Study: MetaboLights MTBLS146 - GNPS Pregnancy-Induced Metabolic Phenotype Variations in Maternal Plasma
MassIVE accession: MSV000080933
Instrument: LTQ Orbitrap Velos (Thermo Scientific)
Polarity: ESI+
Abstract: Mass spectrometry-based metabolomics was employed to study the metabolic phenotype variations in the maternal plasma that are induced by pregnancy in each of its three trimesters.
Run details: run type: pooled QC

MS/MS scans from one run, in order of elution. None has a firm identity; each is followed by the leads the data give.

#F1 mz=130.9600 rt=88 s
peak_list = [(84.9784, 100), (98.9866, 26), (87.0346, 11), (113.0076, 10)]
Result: Reads as inorganic or metal-containing ion. A better scan would help confirm this. Estimated probability 0.78.

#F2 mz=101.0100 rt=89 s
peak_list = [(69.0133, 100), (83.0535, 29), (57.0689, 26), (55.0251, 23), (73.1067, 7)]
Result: Reads as inorganic or metal-containing ion. A better scan would help confirm this. Estimated probability 0.78.

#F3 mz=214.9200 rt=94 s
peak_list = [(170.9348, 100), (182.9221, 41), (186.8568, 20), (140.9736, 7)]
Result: Reads as inorganic or metal-containing ion. Estimated probability 0.80.
